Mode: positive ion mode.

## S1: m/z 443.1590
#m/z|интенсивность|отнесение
122.071|100|C6H8N3+
281.106|100|
443.159|72|precursor
123.079|44|C6H9N3+•
81.045|8|C4H5N2+
165.077|5|C7H9N4O+
82.053|2|
144.048|2|
ID: Best ion formula, uncertain: C18H27N4O7S+. RT = 59 s.
Chance of each structure for C18H26N4O7S [M+H]+: Cc1ncc(Cn2c(C)c(CCOC3OC(CO)C(O)C(O)C3O)sc2=O)c(N)n1 (in silico): 0.17; not listed: 0.83

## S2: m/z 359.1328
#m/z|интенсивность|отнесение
137.060|100|C8H9O2+
147.044|47|C9H7O2+
179.070|36|C10H11O3+ loss of C6H12O6
119.050|13|C8H7O+
341.042|12|
130.050|6|
359.133|5|precursor
147.075|5|
197.079|4|
153.054|4|
85.029|3|
86.097|3|
208.098|3|
129.103|3|
167.071|3|
201.053|3|
151.076|2|
193.192|2|
ID: C16H23O9+; most likely C16H22O9 as [M+H]+. No structure assigned. RT = 60 s

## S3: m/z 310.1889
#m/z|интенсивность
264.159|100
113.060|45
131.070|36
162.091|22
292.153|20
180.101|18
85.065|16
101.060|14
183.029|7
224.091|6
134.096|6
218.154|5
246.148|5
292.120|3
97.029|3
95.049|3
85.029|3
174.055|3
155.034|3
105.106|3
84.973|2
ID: Fragments with one fitting formula: 134.096 C9H12N+, 131.070 C6H11O3+, 101.060 C5H9O2+, 85.065 C5H9O+. No formula scored well. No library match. RT = 57 s

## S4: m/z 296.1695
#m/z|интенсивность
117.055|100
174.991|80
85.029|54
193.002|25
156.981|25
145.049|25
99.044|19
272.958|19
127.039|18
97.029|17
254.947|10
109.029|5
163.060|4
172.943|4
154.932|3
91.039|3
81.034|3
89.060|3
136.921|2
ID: Fragments with one fitting formula: 117.055 C5H9O3+, 109.029 C6H5O2+, 99.044 C5H7O2+, 97.029 C5H5O2+, 85.029 C4H5O2+. No formula scored well. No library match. RT = 53 s

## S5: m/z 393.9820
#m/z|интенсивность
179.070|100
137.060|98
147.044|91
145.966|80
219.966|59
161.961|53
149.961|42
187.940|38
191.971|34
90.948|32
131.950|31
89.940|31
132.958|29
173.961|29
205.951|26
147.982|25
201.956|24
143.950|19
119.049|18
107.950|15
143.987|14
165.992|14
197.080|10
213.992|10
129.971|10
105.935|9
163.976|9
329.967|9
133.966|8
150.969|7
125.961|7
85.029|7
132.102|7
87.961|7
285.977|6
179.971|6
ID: Likely inorganic or metal-containing ion. RT = 50 s

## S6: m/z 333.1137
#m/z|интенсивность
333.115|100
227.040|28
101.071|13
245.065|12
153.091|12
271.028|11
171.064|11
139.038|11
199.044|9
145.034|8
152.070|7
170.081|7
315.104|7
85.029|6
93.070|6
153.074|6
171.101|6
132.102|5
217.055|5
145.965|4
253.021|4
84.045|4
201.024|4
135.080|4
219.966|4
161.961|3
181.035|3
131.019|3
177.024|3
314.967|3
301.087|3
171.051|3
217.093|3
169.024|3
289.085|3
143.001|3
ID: Precursor loses H2O to 315.104, CH4O to 301.087. Fragments with one fitting formula: 132.102 C6H14NO2+, 101.071 C4H9N2O+, 93.070 C7H9+, 85.029 C4H5O2+, 84.045 C4H6NO+. No formula scored well. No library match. RT = 51 s

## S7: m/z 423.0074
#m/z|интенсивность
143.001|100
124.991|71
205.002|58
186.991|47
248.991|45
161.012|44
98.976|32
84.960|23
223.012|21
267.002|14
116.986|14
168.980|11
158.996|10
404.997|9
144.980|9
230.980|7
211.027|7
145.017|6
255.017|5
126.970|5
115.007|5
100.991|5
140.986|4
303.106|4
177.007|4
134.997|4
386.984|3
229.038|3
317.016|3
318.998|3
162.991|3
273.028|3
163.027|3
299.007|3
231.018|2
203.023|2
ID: Probably not a sample metabolite as such: calcium adduct ion, CaC13H14NO11Na+. RT = 50 s

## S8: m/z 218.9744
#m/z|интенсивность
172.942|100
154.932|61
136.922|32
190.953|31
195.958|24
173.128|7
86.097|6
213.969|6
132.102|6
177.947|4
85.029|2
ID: Likely inorganic or metal-containing ion. RT = 56 s

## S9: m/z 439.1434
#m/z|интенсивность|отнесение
85.029|100|C4H5O2+
127.039|62|C6H7O3+
97.029|52|C5H5O2+
103.039|43|C4H7O3+
115.039|30|C5H7O3+
145.049|23|C6H9O4+
163.060|17|C6H11O5+
319.099|15|
109.029|14|C6H5O2+
175.059|12|C7H11O5+
99.044|11|C5H7O2+
81.034|11|C5H5O+
157.049|10|C7H9O4+
277.092|9|C11H17O8+ loss of C6H10O5
136.076|6|
173.045|6|C7H9O5+
241.071|6|C11H13O6+ loss of C6H14O7
87.045|5|C4H7O2+
229.071|4|C10H13O6+
337.112|3|
207.113|3|
223.060|3|
439.148|2|precursor
259.081|2|
139.039|2|
193.049|2|
ID: Best ion formula, uncertain: C17H27O13+. RT = 59 s

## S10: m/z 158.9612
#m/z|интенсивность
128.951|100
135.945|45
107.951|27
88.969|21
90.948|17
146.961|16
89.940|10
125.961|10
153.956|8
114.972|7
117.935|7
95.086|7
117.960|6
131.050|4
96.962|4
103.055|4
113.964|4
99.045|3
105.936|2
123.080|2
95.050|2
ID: Likely inorganic or metal-containing ion. RT = 64 s

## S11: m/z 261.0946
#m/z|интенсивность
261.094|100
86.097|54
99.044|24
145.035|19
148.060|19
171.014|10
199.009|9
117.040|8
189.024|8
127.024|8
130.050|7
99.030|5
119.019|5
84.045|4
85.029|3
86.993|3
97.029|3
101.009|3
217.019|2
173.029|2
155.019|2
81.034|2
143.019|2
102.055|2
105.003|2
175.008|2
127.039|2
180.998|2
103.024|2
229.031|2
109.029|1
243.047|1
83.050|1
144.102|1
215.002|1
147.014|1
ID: Fragments with one fitting formula: 130.050 C5H8NO3+, 99.044 C5H7O2+, 97.029 C5H5O2+, 86.097 C5H12N+, 85.029 C4H5O2+, 84.045 C4H6NO+. Possible markers: 86.097 (leucine or isoleucine immonium). No formula scored well. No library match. RT = 49 s

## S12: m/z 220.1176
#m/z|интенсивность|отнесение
156.102|100|C8H14NO2+ loss of CH2O2 + H2O
90.092|75|C4H12NO+ loss of C5H6O4
133.032|66|
174.112|63|C8H16NO3+ loss of CH2O2
220.117|39|precursor
85.029|39|C4H5O2+ loss of C5H13NO3
115.021|34|
83.050|20|C5H7O+ loss of C4H11NO4
138.091|19|C8H12NO+ loss of CH6O4
202.107|15|C9H16NO4+ loss of H2O
84.045|13|C4H6NO+ loss of C5H12O4
126.037|9|
145.966|6|
84.057|5|
202.053|5|
149.961|5|
172.942|4|
174.058|4|
114.055|4|C5H8NO2+ loss of C4H10O3
96.045|4|
131.034|4|
158.117|4|
154.932|3|
90.948|3|
131.950|3|
85.065|3|
172.042|3|
89.940|3|
191.971|2|
173.961|2|
82.066|2|
ID: C9H18NO5+; most likely C9H17NO5 as [M+H]+. No structure assigned. RT = 56 s

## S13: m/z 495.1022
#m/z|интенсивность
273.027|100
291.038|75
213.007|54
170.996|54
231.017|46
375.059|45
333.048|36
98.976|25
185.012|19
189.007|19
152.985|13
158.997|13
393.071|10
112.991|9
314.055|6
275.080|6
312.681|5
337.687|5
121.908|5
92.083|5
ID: Likely metal adduct ion. RT = 62 s

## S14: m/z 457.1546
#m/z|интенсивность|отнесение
85.029|100|C4H5O2+
103.039|41|C4H7O3+
127.039|40|C6H7O3+
97.029|36|C5H5O2+
163.060|27|C6H11O5+
145.049|24|C6H9O4+
277.091|19|C11H17O8+ loss of C6H12O6
175.060|13|C7H11O5+
115.039|13|C5H7O3+
86.032|10|
241.070|6|
418.092|6|
91.898|5|
179.160|5|
169.206|5|
ID: Best ion formula, uncertain: C17H29O14+. RT = 62 s

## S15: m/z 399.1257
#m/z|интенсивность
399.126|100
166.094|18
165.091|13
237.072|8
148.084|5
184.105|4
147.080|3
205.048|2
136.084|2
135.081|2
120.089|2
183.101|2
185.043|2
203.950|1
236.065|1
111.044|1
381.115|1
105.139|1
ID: Ion formula C16H24NaO10+; adduct and structure open. This ion alone may not settle the call. RT = 55 s

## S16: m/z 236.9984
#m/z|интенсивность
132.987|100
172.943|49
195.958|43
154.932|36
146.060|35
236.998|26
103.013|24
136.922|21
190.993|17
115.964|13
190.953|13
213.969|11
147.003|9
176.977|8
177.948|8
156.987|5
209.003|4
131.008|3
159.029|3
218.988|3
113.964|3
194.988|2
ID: Likely inorganic or metal-containing ion. RT = 51 s

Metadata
Sample origin: Stachytarpheta cayennensis
Acquired on: Q Exactive
Extract: methanol-water (4:1)
Latitude and longitude as deposited: 21.59 N, 157.96 W
Material: plant
Method: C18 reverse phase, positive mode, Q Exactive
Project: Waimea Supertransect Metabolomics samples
